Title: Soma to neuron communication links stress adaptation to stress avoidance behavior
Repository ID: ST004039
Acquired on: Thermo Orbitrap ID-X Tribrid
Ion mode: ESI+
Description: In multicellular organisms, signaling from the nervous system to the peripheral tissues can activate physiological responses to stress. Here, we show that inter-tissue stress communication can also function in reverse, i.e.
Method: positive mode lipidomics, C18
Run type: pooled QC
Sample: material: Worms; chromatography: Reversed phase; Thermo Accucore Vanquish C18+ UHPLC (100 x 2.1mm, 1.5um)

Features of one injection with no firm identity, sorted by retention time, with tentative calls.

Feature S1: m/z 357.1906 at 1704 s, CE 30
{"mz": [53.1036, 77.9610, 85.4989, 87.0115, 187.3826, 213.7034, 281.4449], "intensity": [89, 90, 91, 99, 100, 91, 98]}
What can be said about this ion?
Tentative composition C18H29O7+. This ion alone may not settle the call. Some main peaks are unassigned, so the spectrum may be mixed. The spectrum may be mixed.

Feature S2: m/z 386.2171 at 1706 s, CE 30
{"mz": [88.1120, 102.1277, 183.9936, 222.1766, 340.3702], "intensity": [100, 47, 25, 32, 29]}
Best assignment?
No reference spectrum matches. No confident formula. Low-mass fragments fit 102.1277 C6H16N+, 88.1120 C5H14N+. The spectrum may be mixed.

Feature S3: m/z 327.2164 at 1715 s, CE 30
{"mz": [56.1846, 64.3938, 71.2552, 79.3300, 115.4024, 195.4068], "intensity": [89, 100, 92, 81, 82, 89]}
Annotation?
Tentative composition C18H31O5+. This ion alone may not settle the call. Some main peaks are unassigned, so the spectrum may be mixed. The spectrum may be mixed.

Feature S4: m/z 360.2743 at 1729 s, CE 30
{"mz": [54.0066, 77.0026, 88.1117, 99.0440, 270.1064, 319.9760], "intensity": [37, 43, 100, 75, 37, 33], "label": ["", "", "C5H14N+", "C5H7O2+", "", ""]}
What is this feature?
Tentative composition C19H38NO5+. Confidence 0.69. The spectrum may be mixed.

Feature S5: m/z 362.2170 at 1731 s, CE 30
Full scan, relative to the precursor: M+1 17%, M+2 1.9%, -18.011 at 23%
{"mz": [57.0334, 71.0490, 74.0963, 85.0647, 88.1116, 97.0645, 99.0438, 101.0593, 104.9919, 111.0800, 113.0593, 115.0750, 123.0799, 157.0854], "intensity": [19, 17, 39, 17, 26, 81, 100, 45, 44, 30, 49, 38, 29, 25], "label": ["C3H5O+", "C4H7O+", "", "C5H9O+", "", "C6H9O+", "C5H7O2+", "C5H9O2+", "", "C7H11O+", "C6H9O2+", "C6H11O2+", "C8H11O+", "C8H13O3+"]}
Identity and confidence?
Tentative composition C17H32NO7+. Confidence 0.57.

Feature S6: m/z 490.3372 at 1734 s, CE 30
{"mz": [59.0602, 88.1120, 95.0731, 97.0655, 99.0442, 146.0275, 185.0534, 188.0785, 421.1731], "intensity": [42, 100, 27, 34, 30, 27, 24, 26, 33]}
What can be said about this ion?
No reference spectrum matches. No confident formula. Low-mass fragments fit 99.0442 C5H7O2+, 88.1120 C5H14N+, 59.0602 C2H7N2+. The spectrum may be mixed.

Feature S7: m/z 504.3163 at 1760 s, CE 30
{"mz": [88.1120, 97.0647, 102.1272, 123.0805, 345.2581, 432.0447], "intensity": [100, 32, 35, 33, 29, 30], "label": ["C5H14N+", "C6H9O+", "C6H16N+", "C8H11O+", "", ""]}
Annotation?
Tentative composition C25H46NO9+. Confidence 0.61. The spectrum may be mixed.
Ranked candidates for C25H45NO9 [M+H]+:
Pederin, C=C1CC(OC)(C(O)C(=O)NC(OC)C2CC(O)C(C)(C)C(CC(COC)OC)O2)OC(C)C1C 0.20
something else 0.80

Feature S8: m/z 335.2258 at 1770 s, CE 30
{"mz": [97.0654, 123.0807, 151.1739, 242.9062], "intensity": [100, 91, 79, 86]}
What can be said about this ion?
C16H32NO6+; most likely C16H28O6 as [M+NH4]+. No structure assigned. The selected precursor is its M+1 isotope peak. Confidence 0.88. The spectrum may be mixed.
